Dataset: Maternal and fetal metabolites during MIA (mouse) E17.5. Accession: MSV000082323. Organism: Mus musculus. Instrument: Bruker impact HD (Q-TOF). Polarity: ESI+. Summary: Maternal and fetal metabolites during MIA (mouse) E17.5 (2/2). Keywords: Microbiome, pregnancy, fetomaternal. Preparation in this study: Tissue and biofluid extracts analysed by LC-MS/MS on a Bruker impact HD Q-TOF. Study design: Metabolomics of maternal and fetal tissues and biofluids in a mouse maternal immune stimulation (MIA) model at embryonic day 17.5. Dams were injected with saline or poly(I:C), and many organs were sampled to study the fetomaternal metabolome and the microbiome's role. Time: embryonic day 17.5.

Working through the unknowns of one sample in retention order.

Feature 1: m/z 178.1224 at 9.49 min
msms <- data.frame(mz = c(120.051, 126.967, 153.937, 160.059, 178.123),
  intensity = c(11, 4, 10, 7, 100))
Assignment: Ion formula probably C11H16NO+.

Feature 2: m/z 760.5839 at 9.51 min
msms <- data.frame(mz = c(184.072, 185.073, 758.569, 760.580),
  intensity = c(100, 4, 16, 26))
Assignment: Likely the lipid PC 34:1 (C42H82NO8P, [M+H]+). This scan alone may not settle the call.

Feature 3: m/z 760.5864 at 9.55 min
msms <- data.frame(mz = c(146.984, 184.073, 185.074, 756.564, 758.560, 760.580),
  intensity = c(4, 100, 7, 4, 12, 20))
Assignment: Likely the lipid PC 34:1 (C42H82NO8P, [M+H]+). This scan alone may not settle the call.

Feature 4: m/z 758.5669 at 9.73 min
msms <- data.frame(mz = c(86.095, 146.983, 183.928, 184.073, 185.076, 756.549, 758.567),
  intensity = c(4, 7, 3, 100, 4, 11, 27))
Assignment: Likely the lipid PC 34:2 (C42H80NO8P, [M+H]+). This scan alone may not settle the call.

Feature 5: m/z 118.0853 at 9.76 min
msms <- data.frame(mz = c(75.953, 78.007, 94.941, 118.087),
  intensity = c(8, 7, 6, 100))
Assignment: Ion formula probably C5H12NO2+. This scan alone may not settle the call.

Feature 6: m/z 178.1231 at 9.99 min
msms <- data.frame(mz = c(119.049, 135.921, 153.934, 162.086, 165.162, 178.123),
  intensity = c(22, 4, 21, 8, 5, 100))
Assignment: Neutral losses: C3H9N to 119.049. Ion formula probably C11H16NO+.

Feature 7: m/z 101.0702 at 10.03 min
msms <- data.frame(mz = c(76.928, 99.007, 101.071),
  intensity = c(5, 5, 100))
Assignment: Ion formula probably C4H9N2O+. This scan alone may not settle the call.

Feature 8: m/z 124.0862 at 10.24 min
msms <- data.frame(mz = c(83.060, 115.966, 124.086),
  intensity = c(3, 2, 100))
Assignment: Ion formula probably C6H10N3+. This scan alone may not settle the call.

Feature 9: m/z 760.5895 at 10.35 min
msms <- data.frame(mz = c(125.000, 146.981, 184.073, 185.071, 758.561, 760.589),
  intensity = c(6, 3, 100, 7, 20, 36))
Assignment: Fragment formulas: 184.073 C5H15NO4P+, 125.000 C2H6O4P+. Ion C42H83NO8P+, likely [M+H]+ of C42H82NO8P; structure open. Class: Glycerophospholipids.

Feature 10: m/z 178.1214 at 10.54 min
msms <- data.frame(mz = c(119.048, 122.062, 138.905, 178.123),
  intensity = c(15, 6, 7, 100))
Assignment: Neutral losses: C3H9N to 119.048. Ion formula probably C11H16NO+. This scan alone may not settle the call.

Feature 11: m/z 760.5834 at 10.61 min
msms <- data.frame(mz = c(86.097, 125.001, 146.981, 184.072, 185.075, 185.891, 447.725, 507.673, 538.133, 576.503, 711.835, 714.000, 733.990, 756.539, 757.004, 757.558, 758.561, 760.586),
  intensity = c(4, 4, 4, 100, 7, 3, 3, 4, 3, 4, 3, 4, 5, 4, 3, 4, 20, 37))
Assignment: Ion C42H83NO8P+, likely [M+H]+ of C42H82NO8P; structure open. Class: Glycerophospholipids. This scan alone may not settle the call.

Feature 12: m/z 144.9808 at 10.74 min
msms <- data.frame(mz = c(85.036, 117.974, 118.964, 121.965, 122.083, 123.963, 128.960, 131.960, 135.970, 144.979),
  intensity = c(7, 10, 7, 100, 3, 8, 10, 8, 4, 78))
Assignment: Reads as inorganic or metal-containing ion.

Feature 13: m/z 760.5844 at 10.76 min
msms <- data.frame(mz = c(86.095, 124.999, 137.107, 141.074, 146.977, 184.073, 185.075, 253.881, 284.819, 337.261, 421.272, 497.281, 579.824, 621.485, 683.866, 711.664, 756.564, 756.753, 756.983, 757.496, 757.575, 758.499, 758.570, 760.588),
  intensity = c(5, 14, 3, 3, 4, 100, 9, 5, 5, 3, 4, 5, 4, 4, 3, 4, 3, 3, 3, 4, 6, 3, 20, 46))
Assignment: Peaks explained: 184.073 C5H15NO4P+, 124.999 C2H6O4P+. Ion C42H83NO8P+, likely [M+H]+ of C42H82NO8P; structure open. Class: Glycerophospholipids.

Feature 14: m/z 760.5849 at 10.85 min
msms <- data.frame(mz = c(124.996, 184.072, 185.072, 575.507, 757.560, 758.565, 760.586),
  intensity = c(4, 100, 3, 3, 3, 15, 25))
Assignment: Lipid PC 34:1 (C42H82NO8P, [M+H]+); chains and positions are not fixed. This scan alone may not settle the call.

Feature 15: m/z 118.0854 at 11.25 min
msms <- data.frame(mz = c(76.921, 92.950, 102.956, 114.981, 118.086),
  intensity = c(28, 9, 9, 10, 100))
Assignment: Ion formula probably C5H12NO2+. This scan alone may not settle the call.

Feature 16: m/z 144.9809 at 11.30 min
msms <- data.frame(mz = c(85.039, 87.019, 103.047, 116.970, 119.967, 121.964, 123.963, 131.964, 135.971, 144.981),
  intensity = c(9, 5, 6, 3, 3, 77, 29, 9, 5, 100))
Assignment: Reads as inorganic or metal-containing ion.

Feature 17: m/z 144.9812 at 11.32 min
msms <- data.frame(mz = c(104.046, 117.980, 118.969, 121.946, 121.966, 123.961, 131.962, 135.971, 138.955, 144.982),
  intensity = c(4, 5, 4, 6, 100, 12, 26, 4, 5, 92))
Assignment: Reads as inorganic or metal-containing ion.

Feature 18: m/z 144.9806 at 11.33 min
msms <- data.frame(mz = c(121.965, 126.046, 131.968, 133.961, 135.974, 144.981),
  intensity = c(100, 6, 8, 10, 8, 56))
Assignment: Reads as inorganic or metal-containing ion.

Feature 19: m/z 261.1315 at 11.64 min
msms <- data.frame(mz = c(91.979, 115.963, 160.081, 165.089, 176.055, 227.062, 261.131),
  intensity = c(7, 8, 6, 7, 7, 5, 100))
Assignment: Reads as inorganic or metal-containing ion. This scan alone may not settle the call.
